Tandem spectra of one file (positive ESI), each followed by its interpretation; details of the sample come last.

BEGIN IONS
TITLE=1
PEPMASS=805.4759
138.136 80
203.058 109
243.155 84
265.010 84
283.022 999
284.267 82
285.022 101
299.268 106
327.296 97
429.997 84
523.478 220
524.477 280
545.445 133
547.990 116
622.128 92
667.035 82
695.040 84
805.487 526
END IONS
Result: Tentative composition C39H75NaO13P+. A better scan would help confirm this. Retention time: 6.9 min.

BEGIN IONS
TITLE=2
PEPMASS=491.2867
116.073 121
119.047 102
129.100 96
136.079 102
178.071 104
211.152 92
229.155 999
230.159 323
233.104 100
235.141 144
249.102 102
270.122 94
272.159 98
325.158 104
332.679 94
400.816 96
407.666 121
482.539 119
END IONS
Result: Tentative composition C25H39N4O6+. Confidence 0.58. Retention time: 2.7 min.
Possible structures for C25H38N4O6 [M+H]+ (probability): tyrosyl-l-valyl-l-prolyl-l-leucine, CC(C)CC(NC(=O)C1CCCN1C(=O)C(NC(=O)C(N)Cc1ccc(O)cc1)C(C)C)C(=O)O 0.29; other 0.71
Peak assignments: 272.159 C12H22N3O4+; 270.122 C15H16N3O2+; 249.102 C16H13N2O+; 211.152 C10H19N4O+; 178.071 C6H12NO5+; 129.100 C6H13N2O+

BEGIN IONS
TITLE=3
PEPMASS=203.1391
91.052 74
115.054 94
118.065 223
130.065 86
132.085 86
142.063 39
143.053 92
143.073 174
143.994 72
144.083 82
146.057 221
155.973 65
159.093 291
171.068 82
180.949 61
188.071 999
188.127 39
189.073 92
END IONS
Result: Tentative composition C9H19N2O3+. The call may need more than this one scan. Much of the strong signal is not assigned to this ion. Retention time: 1.5 min.

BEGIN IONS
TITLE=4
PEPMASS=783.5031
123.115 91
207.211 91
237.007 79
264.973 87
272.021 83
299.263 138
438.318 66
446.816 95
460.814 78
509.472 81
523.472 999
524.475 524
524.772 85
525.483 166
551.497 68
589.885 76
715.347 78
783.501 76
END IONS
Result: Likely the lipid PI 30:0 (C39H75O13P, [M+H]+). Confidence 0.75. Retention time: 9.9 min.
Peak assignments: 783.501 C39H76O13P+ precursor; 525.483 C33H65O4+; 523.472 C33H63O4+; 509.472 C36H61O+; 264.973 C7H6O9P+; 207.211 C15H27+; 123.115 C9H15+

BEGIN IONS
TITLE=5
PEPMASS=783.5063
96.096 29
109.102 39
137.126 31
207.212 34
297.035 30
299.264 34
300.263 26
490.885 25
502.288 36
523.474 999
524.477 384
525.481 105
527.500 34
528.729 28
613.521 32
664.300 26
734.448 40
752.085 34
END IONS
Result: Likely the lipid PI 30:0 (C39H75O13P, [M+H]+). Confidence 0.75. Retention time: 0.6 min.
Peak assignments: 523.474 C33H63O4+

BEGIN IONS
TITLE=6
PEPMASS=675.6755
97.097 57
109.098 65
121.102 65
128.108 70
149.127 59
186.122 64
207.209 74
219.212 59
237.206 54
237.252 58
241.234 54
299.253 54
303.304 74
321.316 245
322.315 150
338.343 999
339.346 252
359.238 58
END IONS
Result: Composition C44H87N2O2+; not identified further. A better scan would help confirm this. Confidence 0.98. Retention time: 8.3 min.
Peak assignments: 338.343 C22H44NO+; 321.316 C22H41O+; 303.304 C22H39+; 219.212 C16H27+; 207.209 C15H27+; 149.127 C6H17N2O2+; 121.102 C9H13+

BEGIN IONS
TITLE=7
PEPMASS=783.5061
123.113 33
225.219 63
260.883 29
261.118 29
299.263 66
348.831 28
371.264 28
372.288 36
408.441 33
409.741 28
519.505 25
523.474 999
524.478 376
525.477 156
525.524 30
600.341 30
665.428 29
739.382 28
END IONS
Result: Likely the lipid PI 30:0 (C39H75O13P, [M+H]+). Confidence 0.75. Retention time: 8.1 min.
Peak assignments: 523.474 C33H63O4+; 225.219 C15H29O+

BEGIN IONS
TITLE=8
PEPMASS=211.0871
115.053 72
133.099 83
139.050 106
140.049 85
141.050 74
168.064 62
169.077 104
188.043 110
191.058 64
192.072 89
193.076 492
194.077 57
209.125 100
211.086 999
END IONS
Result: Tentative composition C13H11N2O+. Confidence 0.64. Retention time: 4.2 min.
Peak assignments: 211.086 C13H11N2O+ precursor; 193.076 C13H9N2+ loss of H2O; 169.077 C11H9N2+ loss of C2H2O; 140.049 C10H6N+ loss of C3H5NO; 115.053 C9H7+ loss of C4H4N2O

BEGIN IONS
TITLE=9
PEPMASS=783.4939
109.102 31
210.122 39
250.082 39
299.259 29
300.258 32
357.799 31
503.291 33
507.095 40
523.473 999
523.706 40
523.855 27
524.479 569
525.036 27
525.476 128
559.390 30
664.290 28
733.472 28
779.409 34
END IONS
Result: Tentatively the lipid PI 30:0 (C39H75O13P, [M+H]+). Confidence 0.58. Retention time: 7.8 min.
Peak assignments: 523.473 C33H63O4+

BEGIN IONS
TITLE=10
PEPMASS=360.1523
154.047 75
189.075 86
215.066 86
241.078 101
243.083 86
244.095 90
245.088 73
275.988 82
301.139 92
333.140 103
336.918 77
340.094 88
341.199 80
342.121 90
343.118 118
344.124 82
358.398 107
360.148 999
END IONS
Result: Tentative composition C25H18N3+. A better scan would help confirm this. Retention time: 4.0 min.

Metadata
Species: Propionibacterium acnes
MS platform: maXis
Study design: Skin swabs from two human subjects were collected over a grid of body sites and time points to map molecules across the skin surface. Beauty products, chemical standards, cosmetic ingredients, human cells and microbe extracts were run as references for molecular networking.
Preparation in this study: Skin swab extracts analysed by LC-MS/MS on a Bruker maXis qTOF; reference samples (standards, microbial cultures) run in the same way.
Medium: BHI
Study: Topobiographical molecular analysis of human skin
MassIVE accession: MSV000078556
